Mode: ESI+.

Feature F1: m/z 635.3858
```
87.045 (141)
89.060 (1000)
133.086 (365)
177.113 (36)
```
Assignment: [M+H]+ of C28H58O15, probably HO-PEG14-OH, OCCOCCOCCOCCOCCOCCOCCOCCOCCOCCOCCOCCOCCOCCO. Class: Organooxygen compounds. RT 11.5 min.
Assigned peaks: 87.045: C4H7O2+ | 89.060: C4H9O2+ (*CCOCCO) | 133.086: C6H13O3+ (*CCOCCOCCO)
Structure candidates for C28H58O15 [M+H]+, most likely first: HO-PEG14-OH, OCCOCCOCCOCCOCCOCCOCCOCCOCCOCCOCCOCCOCCOCCO 83% | other 17%

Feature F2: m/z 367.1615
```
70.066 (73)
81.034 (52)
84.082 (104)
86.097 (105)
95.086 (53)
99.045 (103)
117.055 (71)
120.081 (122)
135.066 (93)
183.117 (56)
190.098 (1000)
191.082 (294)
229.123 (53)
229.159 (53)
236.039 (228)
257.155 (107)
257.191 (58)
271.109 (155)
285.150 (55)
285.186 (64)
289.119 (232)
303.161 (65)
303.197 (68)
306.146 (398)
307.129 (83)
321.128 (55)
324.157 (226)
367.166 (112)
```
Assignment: Best ion formula, uncertain: C16H23N4O6+. This scan alone may not settle the call. RT 11.5 min.
Assigned peaks: 70.066: C4H8N+ | 81.034: C5H5O+ | 84.082: C5H10N+ | 86.097: C5H12N+ | 95.086: C7H11+ | 99.045: C5H7O2+ | 117.055: C5H9O3+ | 120.081: C8H10N+ | 135.066: C5H11O4+ | 183.117: C14H15+ | 190.098: C10H12N3O+ | 191.082: C10H11N2O2+ | 257.155: C15H19N3O+• | 271.109: C15H15N2O3+ | 289.119: C15H17N2O4+ | 306.146: C15H20N3O4+ | 324.157: C15H22N3O5+ | 367.166: C16H23N4O6+ precursor

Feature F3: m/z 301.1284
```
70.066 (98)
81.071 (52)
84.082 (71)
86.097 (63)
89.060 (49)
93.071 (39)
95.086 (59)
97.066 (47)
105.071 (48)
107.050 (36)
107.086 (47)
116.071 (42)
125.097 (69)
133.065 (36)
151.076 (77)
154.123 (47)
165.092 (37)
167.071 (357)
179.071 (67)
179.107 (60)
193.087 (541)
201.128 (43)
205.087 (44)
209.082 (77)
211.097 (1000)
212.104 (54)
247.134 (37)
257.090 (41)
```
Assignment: Best ion formula, uncertain: C14H21O7+. RT 11.5 min.
Assigned peaks: 81.071: C6H9+ | 89.060: C4H9O2+ | 95.086: C7H11+ | 97.066: C6H9O+ | 105.071: C8H9+ | 107.086: C8H11+ | 125.097: C8H13O+ | 151.076: C9H11O2+ | 167.071: C9H11O3+ | 179.071: C10H11O3+ | 179.107: C11H15O2+ | 193.087: C11H13O3+ | 205.087: C12H13O3+ | 209.082: C11H13O4+ | 211.097: C11H15O4+

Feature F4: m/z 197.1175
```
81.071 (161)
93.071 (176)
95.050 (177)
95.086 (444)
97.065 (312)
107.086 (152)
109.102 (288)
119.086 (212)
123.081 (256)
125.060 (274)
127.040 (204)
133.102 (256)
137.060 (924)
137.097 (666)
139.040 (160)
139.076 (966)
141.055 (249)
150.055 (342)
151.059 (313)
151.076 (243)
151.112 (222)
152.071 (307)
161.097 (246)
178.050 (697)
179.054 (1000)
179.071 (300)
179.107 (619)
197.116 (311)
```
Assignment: Composition C11H17O3+; not identified further. RT 11.5 min.
Assigned peaks: 81.071: C6H9+ | 93.071: C7H9+ | 95.050: C6H7O+ | 95.086: C7H11+ | 97.065: C6H9O+ | 107.086: C8H11+ | 109.102: C8H13+ | 119.086: C9H11+ | 123.081: C8H11O+ | 125.060: C7H9O2+ | 127.040: C6H7O3+ | 133.102: C10H13+ | 137.060: C8H9O2+ | 137.097: C9H13O+ | 139.040: C7H7O3+ | 139.076: C8H11O2+ | 141.055: C7H9O3+ | 151.076: C9H11O2+ | 151.112: C10H15O+ | 161.097: C11H13O+ | 179.107: C11H15O2+ | 197.116: C11H17O3+ precursor
Structure candidates for C11H16O3 [M+H]+, most likely first: Pestalafuranone C, CCCC1=C(CCC(C)=O)COC1=O 14% | Loliolide, CC1(C)CC(O)CC2(C)OC(=O)C=C12 10% | other 76%

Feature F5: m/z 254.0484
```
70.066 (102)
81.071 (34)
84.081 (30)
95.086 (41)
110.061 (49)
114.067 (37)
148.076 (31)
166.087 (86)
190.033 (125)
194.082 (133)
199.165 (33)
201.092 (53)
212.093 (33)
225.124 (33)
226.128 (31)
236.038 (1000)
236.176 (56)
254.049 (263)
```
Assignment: Mass differences fit H2O to 236.038, CH2O2 + H2O to 190.033. Ranked ion formulas (unconfirmed): C11H12NO4S+ 0.83. Top candidate: [M+H]+ of C11H11NO4S. Under C11H12NO4S+: fragment formulas: 236.038 C11H10NO3S+, 194.082 C10H12NO3+, 190.033 C10H8NOS+, 166.087 C9H12NO2+, 110.061 C6H8NO+, 70.066 C4H8N+. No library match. RT 11.5 min.

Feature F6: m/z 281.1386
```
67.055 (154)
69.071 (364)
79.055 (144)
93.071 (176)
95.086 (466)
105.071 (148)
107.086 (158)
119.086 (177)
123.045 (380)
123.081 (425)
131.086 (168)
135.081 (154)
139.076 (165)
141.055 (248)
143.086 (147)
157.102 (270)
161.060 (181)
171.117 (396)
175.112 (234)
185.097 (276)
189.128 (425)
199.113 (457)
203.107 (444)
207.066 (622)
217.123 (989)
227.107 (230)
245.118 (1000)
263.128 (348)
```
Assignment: Mass differences fit H2O to 263.128, 2 H2O to 245.118, 3 H2O to 227.107, CH2O2 + H2O to 217.123. Low-mass fragments fit 171.117 C13H15+, 157.102 C12H13+, 143.086 C11H11+, 131.086 C10H11+, 123.081 C8H11O+, 123.045 C7H7O2+, 119.086 C9H11+, 107.086 C8H11+, 105.071 C8H9+, 95.086 C7H11+, 93.071 C7H9+, 79.055 C6H7+, 69.071 C5H9+, 67.055 C5H7+. No confident formula. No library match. RT 11.5 min.

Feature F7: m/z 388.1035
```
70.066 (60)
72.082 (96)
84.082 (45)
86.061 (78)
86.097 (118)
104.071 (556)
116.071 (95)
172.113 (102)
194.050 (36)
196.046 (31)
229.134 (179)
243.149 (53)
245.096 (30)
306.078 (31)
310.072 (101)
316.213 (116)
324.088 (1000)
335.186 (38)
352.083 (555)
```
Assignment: C19H18NO8+; most likely C19H17NO8 as [M+H]+. No structure assigned. RT 11.5 min.
Assigned peaks: 70.066: C4H8N+ | 72.082: C4H10N+ | 84.082: C5H10N+ | 86.061: C4H8NO+ | 104.071: C4H10NO2+ | 116.071: C5H10NO2+ | 172.113: C12H14N+ | 310.072: C17H12NO5+ | 324.088: C18H14NO5+ | 352.083: C19H14NO6+

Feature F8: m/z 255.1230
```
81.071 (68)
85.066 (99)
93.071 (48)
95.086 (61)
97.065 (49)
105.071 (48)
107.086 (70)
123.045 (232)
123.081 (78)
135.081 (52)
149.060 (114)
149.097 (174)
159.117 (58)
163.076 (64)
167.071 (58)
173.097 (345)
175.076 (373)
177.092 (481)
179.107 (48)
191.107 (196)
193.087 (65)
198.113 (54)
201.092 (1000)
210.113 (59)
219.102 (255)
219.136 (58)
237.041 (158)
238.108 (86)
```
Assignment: Best ion formula, uncertain: C13H19O5+. This scan alone may not settle the call. RT 11.5 min.
Assigned peaks: 81.071: C6H9+ | 85.066: C5H9O+ | 93.071: C7H9+ | 95.086: C7H11+ | 97.065: C6H9O+ | 105.071: C8H9+ | 107.086: C8H11+ | 123.045: C7H7O2+ | 123.081: C8H11O+ | 135.081: C9H11O+ | 149.060: C9H9O2+ | 149.097: C10H13O+ | 159.117: C12H15+ | 163.076: C10H11O2+ | 167.071: C9H11O3+ | 173.097: C12H13O+ | 175.076: C11H11O2+ | 177.092: C11H13O2+ | 179.107: C11H15O2+ | 191.107: C12H15O2+ | 193.087: C11H13O3+ | 201.092: C13H13O2+ | 219.102: C13H15O3+

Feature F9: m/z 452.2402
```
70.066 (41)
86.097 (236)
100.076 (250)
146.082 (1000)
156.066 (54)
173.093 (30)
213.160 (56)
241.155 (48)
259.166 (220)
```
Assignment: C22H34N3O7+; most likely C22H33N3O7 as [M+H]+. No structure assigned. Class: Carboxylic acids and derivatives. RT 11.5 min.
Assigned peaks: 70.066: C4H8N+ | 86.097: C5H12N+ | 100.076: C5H10NO+ | 146.082: C6H12NO3+ | 156.066: C7H10NO3+ | 213.160: C11H21N2O2+ | 241.155: C12H21N2O3+ | 259.166: C12H23N2O4+

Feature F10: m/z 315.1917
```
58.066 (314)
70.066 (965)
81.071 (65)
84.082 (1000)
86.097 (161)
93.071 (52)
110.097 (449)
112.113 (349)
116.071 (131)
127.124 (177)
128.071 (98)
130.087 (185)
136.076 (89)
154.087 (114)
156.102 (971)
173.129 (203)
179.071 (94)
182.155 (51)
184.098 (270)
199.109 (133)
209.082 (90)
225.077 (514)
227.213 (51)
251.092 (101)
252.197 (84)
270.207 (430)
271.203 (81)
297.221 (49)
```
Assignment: Best ion formula, uncertain: C15H27N2O5+. The call may need more than this one scan. RT 11.5 min.
Assigned peaks: 58.066: C3H8N+ | 70.066: C4H8N+ | 81.071: C6H9+ | 84.082: C5H10N+ | 86.097: C5H12N+ | 93.071: C7H9+ | 110.097: C7H12N+ | 112.113: C7H14N+ | 116.071: C5H10NO2+ | 127.124: C7H15N2+ | 128.071: C6H10NO2+ | 130.087: C6H12NO2+ | 136.076: C8H10NO+ | 154.087: C8H12NO2+ | 156.102: C8H14NO2+ | 173.129: C8H17N2O2+ | 182.155: C11H20NO+ | 184.098: C9H14NO3+ | 199.109: C9H15N2O3+ | 227.213: C13H27N2O+ | 271.203: C14H27N2O3+

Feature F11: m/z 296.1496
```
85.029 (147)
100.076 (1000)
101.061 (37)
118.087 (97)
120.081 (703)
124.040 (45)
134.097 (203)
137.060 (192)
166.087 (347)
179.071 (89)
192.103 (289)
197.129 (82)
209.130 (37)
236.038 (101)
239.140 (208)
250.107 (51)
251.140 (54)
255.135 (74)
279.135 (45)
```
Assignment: C15H22NO5+; most likely C15H21NO5 as [M+H]+. No structure assigned. RT 11.5 min.
Assigned peaks: 85.029: C4H5O2+ | 100.076: C5H10NO+ | 118.087: C5H12NO2+ | 120.081: C8H10N+ | 124.040: C6H6NO2+ | 134.097: C9H12N+ | 137.060: C8H9O2+ | 166.087: C9H12NO2+ | 179.071: C10H11O3+ | 192.103: C11H14NO2+
Structure candidates for C15H21NO5 [M+H]+, most likely first: COc1cc(CCC(=O)NC(C(=O)O)C(C)C)ccc1O (in silico) 11% | other 89%

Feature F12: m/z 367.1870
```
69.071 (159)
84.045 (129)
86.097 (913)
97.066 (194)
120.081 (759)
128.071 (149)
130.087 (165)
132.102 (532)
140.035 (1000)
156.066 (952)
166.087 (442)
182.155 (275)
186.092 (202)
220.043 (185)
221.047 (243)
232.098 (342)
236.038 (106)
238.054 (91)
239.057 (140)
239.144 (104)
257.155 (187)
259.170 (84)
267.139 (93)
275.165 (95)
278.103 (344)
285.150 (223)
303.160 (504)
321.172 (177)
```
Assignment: Ranked ion formulas (unconfirmed): C18H27N2O6+ 0.63. Top candidate: [M+H]+ of C18H26N2O6. Under C18H27N2O6+: peaks explained: 278.103 C14H16NO5+, 275.165 C17H23O3+, 259.170 C17H23O2+, 257.155 C17H21O2+, 239.144 C17H19O+, 239.057 C11H11O6+, 232.098 C13H14NO3+, 186.092 C12H12NO+, 182.155 C11H20NO+, 166.087 C9H12NO2+, 156.066 C7H10NO3+, 140.035 C6H6NO3+, 132.102 C6H14NO2+, 130.087 C6H12NO2+, 128.071 C6H10NO2+, 120.081 C8H10N+, 97.066 C6H9O+, 86.097 C5H12N+, 84.045 C4H6NO+, 69.071 C5H9+. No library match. RT 11.6 min.

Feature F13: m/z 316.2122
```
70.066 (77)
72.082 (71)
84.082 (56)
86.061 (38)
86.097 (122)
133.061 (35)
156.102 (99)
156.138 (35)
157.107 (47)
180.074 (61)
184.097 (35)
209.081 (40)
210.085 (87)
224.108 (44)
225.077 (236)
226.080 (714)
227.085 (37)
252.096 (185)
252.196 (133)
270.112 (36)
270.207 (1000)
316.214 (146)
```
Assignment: C16H30NO5+; most likely C16H29NO5 as [M+H]+. No structure assigned. Class: Carboxylic acids and derivatives. RT 11.6 min.
Assigned peaks: 70.066: C4H8N+ | 72.082: C4H10N+ | 84.082: C5H10N+ | 86.097: C5H12N+ | 156.102: C8H14NO2+ | 252.196: C15H26NO2+ | 270.207: C15H28NO3+ | 316.214: C16H30NO5+ precursor

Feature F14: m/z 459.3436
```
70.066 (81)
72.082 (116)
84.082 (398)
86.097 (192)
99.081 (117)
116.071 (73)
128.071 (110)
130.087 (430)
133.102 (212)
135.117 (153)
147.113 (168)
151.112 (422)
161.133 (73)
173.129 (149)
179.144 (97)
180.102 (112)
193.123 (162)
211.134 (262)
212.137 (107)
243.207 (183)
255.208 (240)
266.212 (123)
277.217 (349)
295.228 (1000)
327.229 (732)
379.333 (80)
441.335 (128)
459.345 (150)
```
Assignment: Best ion formula, uncertain: C24H47N2O6+. The call may need more than this one scan. RT 11.6 min.
Assigned peaks: 70.066: C4H8N+ | 72.082: C4H10N+ | 84.082: C5H10N+ | 86.097: C5H12N+ | 99.081: C6H11O+ | 116.071: C5H10NO2+ | 128.071: C6H10NO2+ | 130.087: C6H12NO2+ | 133.102: C10H13+ | 135.117: C10H15+ | 147.113: C6H15N2O2+ | 151.112: C10H15O+ | 161.133: C12H17+ | 173.129: C8H17N2O2+ | 179.144: C12H19O+ | 180.102: C10H14NO2+ | 193.123: C12H17O2+ | 211.134: C12H19O3+ | 243.207: C13H27N2O2+ | 255.208: C14H27N2O2+ | 266.212: C16H28NO2+ | 295.228: C18H31O3+ | 327.229: C17H31N2O4+ | 379.333: C23H43N2O2+ | 441.335: C24H45N2O5+ | 459.345: C24H47N2O6+ precursor

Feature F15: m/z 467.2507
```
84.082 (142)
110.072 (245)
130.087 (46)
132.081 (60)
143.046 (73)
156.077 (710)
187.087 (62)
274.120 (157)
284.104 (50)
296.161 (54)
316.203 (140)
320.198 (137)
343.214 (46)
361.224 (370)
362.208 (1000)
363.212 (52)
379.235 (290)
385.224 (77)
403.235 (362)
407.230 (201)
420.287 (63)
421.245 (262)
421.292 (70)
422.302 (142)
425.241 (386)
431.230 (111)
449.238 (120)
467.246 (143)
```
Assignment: Mass differences fit C2H2O to 425.241, CH2O2 to 421.245, C2H4O2 to 407.230, CH2O2 + H2O to 403.235. Ranked ion formulas (unconfirmed): C22H35N4O7+ 0.51. Top candidate: [M+H]+ of C22H34N4O7. Under C22H35N4O7+: assigned ions: 431.230 C22H31N4O5+, 425.241 C20H33N4O6+, 421.245 C21H33N4O5+, 407.230 C20H31N4O5+, 403.235 C21H31N4O4+, 379.235 C19H31N4O4+, 362.208 C19H28N3O4+, 320.198 C17H26N3O3+, 316.203 C18H26N3O2+, 296.161 C14H22N3O4+, 274.120 C14H16N3O3+, 187.087 C11H11N2O+, 156.077 C6H10N3O2+, 143.046 C5H7N2O3+, 132.081 C9H10N+, 130.087 C6H12NO2+, 110.072 C5H8N3+, 84.082 C5H10N+. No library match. RT 11.6 min.

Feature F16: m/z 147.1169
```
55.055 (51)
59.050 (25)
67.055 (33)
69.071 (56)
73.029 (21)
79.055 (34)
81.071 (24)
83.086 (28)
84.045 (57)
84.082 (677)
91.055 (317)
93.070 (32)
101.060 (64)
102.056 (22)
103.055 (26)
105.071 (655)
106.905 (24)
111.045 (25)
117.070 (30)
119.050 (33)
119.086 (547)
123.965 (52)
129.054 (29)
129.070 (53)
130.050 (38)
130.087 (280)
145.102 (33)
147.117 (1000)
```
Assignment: Mass differences fit C2H4 to 119.086, C3H6 to 105.071, C4H8 to 91.055. Low-mass fragments fit 119.086 C9H11+, 105.071 C8H9+, 91.055 C7H7+, 79.055 C6H7+, 69.071 C5H9+, 55.055 C4H7+. No confident formula. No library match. RT 11.6 min.

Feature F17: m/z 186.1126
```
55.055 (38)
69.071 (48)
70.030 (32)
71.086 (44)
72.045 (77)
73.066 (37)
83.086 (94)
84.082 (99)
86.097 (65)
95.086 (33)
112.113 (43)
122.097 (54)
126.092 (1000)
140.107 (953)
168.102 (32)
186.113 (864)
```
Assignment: Best ion formula, uncertain: C9H16NO3+. This scan alone may not settle the call. RT 11.6 min.
Assigned peaks: 69.071: C5H9+ | 71.086: C5H11+ | 72.045: C3H6NO+ | 83.086: C6H11+ | 84.082: C5H10N+ | 86.097: C5H12N+ | 112.113: C7H14N+ | 122.097: C8H12N+ | 126.092: C7H12NO+ | 140.107: C8H14NO+ | 186.113: C9H16NO3+ precursor

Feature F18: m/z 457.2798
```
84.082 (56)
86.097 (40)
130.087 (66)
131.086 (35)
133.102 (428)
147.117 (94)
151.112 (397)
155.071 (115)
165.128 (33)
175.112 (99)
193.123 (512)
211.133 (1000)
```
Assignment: Best ion formula, uncertain: C24H41O8+. RT 11.6 min.
Assigned peaks: 133.102: C10H13+ | 147.117: C11H15+ | 151.112: C10H15O+ | 155.071: C8H11O3+ | 175.112: C12H15O+ | 193.123: C12H17O2+ | 211.133: C12H19O3+

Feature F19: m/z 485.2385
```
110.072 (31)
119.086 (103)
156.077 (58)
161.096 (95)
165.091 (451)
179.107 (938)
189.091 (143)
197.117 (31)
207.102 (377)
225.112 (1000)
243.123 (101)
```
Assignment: Composition C24H37O10+; not identified further. RT 11.6 min.
Assigned peaks: 119.086: C9H11+ | 161.096: C11H13O+ | 165.091: C10H13O2+ | 179.107: C11H15O2+ | 189.091: C12H13O2+ | 207.102: C12H15O3+ | 243.123: C12H19O5+

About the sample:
Sample origin: Mus musculus
Instrument: Q-Exactive
Study design: Fecal samples of C57BL/6 mice exposed to cadmium or arsenic in drinking water for two weeks, with controls.
Preparation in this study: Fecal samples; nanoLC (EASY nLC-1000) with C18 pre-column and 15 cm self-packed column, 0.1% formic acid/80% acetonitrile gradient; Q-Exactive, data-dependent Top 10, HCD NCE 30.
Time: 2 weeks exposure
Medium: drinking water
Material: feces
Strain: C57BL/6
Method: nanoLC Q-Exactive positive DDA
Project: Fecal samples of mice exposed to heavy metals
